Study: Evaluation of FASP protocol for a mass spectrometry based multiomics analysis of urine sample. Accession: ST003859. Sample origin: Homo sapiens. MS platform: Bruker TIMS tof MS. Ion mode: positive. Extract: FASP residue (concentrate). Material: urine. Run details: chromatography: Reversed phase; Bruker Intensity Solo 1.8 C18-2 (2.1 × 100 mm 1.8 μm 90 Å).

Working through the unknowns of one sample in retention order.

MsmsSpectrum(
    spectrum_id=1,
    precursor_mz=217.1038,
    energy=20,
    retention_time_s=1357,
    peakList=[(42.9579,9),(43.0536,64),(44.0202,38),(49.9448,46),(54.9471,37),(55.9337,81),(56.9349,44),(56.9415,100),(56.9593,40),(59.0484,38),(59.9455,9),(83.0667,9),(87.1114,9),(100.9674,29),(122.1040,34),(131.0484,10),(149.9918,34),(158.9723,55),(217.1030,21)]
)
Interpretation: Reads as inorganic or metal-containing ion. This scan alone may not settle the call.

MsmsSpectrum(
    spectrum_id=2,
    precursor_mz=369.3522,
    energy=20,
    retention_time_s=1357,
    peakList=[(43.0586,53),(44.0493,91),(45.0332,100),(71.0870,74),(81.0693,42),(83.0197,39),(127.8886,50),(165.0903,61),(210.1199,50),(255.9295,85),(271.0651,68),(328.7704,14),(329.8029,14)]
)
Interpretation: By mass alone: 81.0693 C6H9+, 45.0332 C2H5O+, 44.0493 C2H6N+.

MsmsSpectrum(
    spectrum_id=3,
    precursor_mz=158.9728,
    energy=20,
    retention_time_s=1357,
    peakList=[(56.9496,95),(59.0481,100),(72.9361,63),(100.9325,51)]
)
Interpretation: Reads as inorganic or metal-containing ion.

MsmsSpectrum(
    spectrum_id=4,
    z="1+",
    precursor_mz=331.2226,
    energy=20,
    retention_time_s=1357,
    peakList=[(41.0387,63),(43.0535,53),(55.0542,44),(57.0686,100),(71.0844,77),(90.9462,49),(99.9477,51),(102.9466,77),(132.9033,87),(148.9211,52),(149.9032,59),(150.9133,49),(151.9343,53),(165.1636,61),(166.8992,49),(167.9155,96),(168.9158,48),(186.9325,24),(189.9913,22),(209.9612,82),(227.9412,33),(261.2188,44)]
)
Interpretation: By mass alone: 165.1636 C12H21+, 55.0542 C4H7+, 43.0535 C3H7+, 41.0387 C3H5+.

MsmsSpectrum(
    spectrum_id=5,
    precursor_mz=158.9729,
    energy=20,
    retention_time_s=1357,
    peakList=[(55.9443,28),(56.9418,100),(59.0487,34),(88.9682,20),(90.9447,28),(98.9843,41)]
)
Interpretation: Reads as inorganic or metal-containing ion.

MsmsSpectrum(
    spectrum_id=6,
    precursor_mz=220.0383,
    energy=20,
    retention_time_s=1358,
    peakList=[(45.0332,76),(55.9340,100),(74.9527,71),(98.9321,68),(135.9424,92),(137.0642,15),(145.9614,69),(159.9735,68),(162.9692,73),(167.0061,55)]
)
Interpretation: Reads as inorganic or metal-containing ion.

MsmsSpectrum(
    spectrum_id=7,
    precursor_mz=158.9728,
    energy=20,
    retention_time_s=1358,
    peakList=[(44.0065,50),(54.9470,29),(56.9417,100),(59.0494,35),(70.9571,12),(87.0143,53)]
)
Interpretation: Reads as inorganic or metal-containing ion. This scan alone may not settle the call.

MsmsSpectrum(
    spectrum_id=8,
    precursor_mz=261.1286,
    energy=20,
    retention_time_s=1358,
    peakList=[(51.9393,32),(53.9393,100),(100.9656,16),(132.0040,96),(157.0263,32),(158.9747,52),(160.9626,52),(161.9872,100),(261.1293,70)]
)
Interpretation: Ion formula probably C10H22NaO6+. Another ion of the same compound would help confirm this. Some main peaks are unassigned, so the spectrum may be mixed.
